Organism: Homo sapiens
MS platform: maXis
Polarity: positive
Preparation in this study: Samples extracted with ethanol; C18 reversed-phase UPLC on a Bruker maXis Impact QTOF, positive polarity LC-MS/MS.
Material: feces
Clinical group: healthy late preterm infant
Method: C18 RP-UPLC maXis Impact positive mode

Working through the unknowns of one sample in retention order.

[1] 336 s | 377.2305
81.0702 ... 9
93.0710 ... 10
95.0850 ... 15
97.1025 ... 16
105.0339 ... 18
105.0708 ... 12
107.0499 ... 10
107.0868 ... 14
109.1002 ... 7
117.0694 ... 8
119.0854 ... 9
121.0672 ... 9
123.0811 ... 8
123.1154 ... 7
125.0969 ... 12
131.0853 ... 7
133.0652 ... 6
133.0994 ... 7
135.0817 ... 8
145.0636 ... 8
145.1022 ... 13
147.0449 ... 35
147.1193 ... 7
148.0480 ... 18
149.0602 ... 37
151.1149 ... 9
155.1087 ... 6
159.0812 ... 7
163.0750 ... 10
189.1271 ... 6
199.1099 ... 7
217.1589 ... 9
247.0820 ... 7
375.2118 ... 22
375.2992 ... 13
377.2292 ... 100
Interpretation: Fragments with one fitting formula: 155.1087 C9H15O2+, 107.0868 C8H11+, 97.1025 C7H13+, 93.0710 C7H9+.

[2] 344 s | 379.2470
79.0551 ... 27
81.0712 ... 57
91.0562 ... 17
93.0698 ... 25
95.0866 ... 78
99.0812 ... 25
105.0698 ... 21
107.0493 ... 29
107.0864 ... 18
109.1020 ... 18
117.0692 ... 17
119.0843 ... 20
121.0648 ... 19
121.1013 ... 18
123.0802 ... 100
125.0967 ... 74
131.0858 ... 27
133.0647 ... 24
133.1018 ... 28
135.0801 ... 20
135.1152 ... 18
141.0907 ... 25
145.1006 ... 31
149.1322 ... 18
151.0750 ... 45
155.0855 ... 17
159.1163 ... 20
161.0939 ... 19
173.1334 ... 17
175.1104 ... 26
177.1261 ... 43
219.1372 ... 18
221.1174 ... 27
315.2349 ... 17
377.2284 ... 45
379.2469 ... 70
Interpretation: C22H35O5+; most likely C22H34O5 as [M+H]+. No structure assigned.
Fragment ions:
  379.2469: C22H35O5+ precursor
  315.2349: C21H31O2+
  221.1174: C13H17O3+
  219.1372: C14H19O2+
  177.1261: C12H17O+
  175.1104: C12H15O+
  173.1334: C13H17+
  159.1163: C12H15+
  155.0855: C12H11+
  151.0750: C9H11O2+
  149.1322: C11H17+
  145.1006: C11H13+
  141.0907: C8H13O2+
  135.0801: C9H11O+
  133.1018: C10H13+
  133.0647: C9H9O+
  131.0858: C10H11+
  125.0967: C8H13O+
  123.0802: C8H11O+
  121.1013: C9H13+
  121.0648: C8H9O+
  119.0843: C9H11+
  117.0692: C9H9+
  109.1020: C8H13+
  107.0864: C8H11+
  107.0493: C7H7O+
  105.0698: C8H9+
  99.0812: C6H11O+
  95.0866: C7H11+
  93.0698: C7H9+
  91.0562: C7H7+
  81.0712: C6H9+
  79.0551: C6H7+

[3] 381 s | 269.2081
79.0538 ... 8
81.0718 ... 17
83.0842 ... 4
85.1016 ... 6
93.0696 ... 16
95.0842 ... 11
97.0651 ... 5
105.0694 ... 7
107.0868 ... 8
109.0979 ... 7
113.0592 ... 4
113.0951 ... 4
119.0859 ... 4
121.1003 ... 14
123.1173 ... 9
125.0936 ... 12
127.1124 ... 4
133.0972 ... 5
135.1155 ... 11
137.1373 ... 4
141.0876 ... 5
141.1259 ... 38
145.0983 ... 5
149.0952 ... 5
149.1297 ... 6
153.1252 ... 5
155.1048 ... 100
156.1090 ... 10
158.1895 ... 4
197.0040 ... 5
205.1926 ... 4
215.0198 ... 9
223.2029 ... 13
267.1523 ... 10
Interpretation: Composition C16H29O3+; not identified further.

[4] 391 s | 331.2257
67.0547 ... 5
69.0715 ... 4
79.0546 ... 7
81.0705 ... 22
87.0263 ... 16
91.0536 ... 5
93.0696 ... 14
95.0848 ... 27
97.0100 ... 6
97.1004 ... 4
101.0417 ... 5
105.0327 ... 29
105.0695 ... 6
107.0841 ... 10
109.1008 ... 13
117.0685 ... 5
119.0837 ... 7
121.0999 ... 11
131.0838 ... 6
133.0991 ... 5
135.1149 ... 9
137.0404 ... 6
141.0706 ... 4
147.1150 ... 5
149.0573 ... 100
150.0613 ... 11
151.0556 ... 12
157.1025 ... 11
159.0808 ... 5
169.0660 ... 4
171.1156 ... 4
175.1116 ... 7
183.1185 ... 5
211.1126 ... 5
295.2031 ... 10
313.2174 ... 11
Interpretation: Tentative composition C21H31O3+.
Structure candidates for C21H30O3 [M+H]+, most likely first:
  0.07 Bezisterim, C#CC1(O)CCC2C3C(O)C=C4CC(O)CCC4(C)C3CCC21C
  0.05 4beta,5beta-Epoxypregnane-3,20-dione, CC(=O)C1CCC2C3CCC45OC4C(=O)CCC5(C)C3CCC12C
  0.88 not listed
Fragment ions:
  313.2174: C21H29O2+
  295.2031: C21H27O+
  183.1185: C14H15+
  175.1116: C12H15O+
  171.1156: C13H15+
  159.0808: C11H11O+
  157.1025: C12H13+
  151.0556: C12H7+
  121.0999: C9H13+
  117.0685: C9H9+
  109.1008: C8H13+
  107.0841: C8H11+
  105.0695: C8H9+
  105.0327: C7H5O+
  97.1004: C7H13+
  95.0848: C7H11+
  93.0696: C7H9+
  91.0536: C7H7+
  81.0705: C6H9+
  79.0546: C6H7+
  69.0715: C5H9+
  67.0547: C5H7+

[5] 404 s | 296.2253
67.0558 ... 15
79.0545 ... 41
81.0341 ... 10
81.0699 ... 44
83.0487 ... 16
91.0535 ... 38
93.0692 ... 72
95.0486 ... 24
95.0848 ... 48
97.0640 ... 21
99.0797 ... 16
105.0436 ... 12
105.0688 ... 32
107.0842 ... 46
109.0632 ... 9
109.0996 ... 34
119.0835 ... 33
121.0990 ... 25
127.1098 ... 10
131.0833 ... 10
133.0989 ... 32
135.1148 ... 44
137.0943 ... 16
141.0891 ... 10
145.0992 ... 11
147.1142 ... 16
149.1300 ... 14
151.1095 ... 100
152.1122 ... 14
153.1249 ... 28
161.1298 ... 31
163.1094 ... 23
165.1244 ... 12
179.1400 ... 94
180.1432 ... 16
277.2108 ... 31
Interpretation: Composition C17H30NO3+; not identified further. Much of the strong signal is not assigned to this ion.

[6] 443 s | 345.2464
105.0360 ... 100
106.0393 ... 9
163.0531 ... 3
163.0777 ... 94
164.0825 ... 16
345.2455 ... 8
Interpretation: Formula candidates: C19H37O3S+, score 0.25.

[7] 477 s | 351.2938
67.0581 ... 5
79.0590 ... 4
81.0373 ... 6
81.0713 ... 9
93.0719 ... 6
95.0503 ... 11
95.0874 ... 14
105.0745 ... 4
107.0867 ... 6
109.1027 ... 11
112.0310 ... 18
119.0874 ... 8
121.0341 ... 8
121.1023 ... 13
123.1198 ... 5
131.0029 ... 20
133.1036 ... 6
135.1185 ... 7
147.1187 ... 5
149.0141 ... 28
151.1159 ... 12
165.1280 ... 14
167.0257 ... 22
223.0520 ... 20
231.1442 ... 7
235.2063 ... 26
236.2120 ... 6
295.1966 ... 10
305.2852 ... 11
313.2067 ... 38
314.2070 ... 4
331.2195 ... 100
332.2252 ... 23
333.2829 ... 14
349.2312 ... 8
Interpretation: Neutral losses: H2O to 333.2829. Fragments with one fitting formula: 135.1185 C10H15+, 121.1023 C9H13+, 109.1027 C8H13+, 107.0867 C8H11+, 95.0874 C7H11+, 93.0719 C7H9+, 81.0713 C6H9+.
